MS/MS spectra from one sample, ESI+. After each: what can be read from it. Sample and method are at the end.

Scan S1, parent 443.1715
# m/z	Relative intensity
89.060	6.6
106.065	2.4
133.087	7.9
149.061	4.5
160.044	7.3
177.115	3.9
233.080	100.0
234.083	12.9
[2M+Na]+ of C11H14O4; best candidate, uncertain: 2-(2-Hydroxyethoxy)ethyl benzoate, O=C(OCCOCCO)c1ccccc1. This ion alone may not settle the call. Confidence 0.50. Eluted at 3.8 min.
Peaks:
  89.060 C4H9O2+
  133.087 C6H13O3+
  149.061 C9H9O2+

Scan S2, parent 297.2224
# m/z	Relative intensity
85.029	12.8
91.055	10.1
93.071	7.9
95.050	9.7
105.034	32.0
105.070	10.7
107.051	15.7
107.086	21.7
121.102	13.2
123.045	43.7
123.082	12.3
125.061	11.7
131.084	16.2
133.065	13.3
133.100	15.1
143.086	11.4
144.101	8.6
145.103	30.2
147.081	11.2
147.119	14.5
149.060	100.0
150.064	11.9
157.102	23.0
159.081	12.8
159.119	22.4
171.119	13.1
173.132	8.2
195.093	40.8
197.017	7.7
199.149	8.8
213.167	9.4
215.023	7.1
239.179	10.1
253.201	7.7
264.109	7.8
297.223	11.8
Composition C21H29O+; not identified further. Class: Steroids and steroid derivatives. This scan alone may not settle the call. Confidence 0.93. Eluted at 4.1 min.
Ranked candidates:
  CC(=O)C1CCC2C3=CC=C4C=CCCC4(C)C3CCC12C as [M+H]+ 0.09
  CC(=O)C1CCC2=C3CC=C4CC(O)CCC4(C)C3CCC21C as [M+H-H2O]+ 0.07
  CC(=O)C1CCC2C3C=CC4=CCCCC4(C)C3CC(O)C12C as [M+H-H2O]+ 0.03
  other 0.81
Peaks:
  91.055 C7H7+
  93.071 C7H9+
  95.050 C6H7O+
  105.034 C7H5O+ (loss of C14H24)
  105.070 C8H9+ (loss of C13H20O)
  107.051 C7H7O+ (loss of C14H22)
  107.086 C8H11+ (loss of C13H18O)
  121.102 C9H13+ (loss of C12H16O)
  123.082 C8H11O+ (loss of C13H18)
  133.065 C9H9O+ (loss of C12H20)
  143.086 C11H11+ (loss of C10H18O)
  145.103 C11H13+ (loss of C10H16O)
  147.081 C10H11O+ (loss of C11H18)
  147.119 C11H15+ (loss of C10H14O)
  157.102 C12H13+ (loss of C9H16O)
  159.081 C11H11O+ (loss of C10H18)
  159.119 C12H15+ (loss of C9H14O)
  171.119 C13H15+ (loss of C8H14O)
  173.132 C13H17+ (loss of C8H12O)
  199.149 C15H19+ (loss of C6H10O)
  213.167 C16H21+ (loss of C5H8O)
  239.179 C18H23+ (loss of C3H6O)
  297.223 C21H29O+ precursor

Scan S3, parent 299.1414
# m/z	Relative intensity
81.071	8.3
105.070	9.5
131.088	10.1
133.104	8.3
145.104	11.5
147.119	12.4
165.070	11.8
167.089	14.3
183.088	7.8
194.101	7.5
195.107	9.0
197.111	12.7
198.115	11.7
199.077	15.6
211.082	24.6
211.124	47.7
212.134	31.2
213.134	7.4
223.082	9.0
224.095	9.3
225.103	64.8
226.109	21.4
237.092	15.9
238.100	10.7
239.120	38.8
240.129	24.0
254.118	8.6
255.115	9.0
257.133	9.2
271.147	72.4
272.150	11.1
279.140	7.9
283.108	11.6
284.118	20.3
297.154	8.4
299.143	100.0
Likely formula C17H18N2O3 ([M+H]+, ion C17H19N2O3+). Confidence 0.75. Eluted at 4.3 min.
Peaks:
  81.071 C6H9+
  105.070 C8H9+ (loss of C9H10N2O3)
  131.088 C10H11+ (loss of C7H8N2O3)
  133.104 C10H13+ (loss of C7H6N2O3)
  145.104 C11H13+ (loss of C6H6N2O3)
  147.119 C11H15+ (loss of C6H4N2O3)
  165.070 C13H9+ (loss of C4H10N2O3)
  167.089 C13H11+ (loss of C4H8N2O3)
  199.077 C13H11O2+ (loss of C4H8N2O)
  211.124 C14H15N2+ (loss of C3H4O3)
  225.103 C14H13N2O+ (loss of C3H6O2)
  237.092 C16H13O2+ (loss of CH6N2O)
  239.120 C15H15N2O+ (loss of C2H4O2)
  254.118 C16H16NO2+ (loss of CH3NO)
  255.115 C15H15N2O2+ (loss of C2H4O)
  257.133 C15H17N2O2+ (loss of C2H2O)
  271.147 C16H19N2O2+ (loss of CO)
  283.108 C16H15N2O3+ (loss of CH4)
  299.143 C17H19N2O3+ precursor

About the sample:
Species: Homo sapiens
Acquired on: maXis
Preparation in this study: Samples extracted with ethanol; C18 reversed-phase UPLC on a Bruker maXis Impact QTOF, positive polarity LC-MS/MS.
Method: C18 RP-UPLC maXis Impact positive mode
Material: feces
Clinical group: healthy late preterm infant
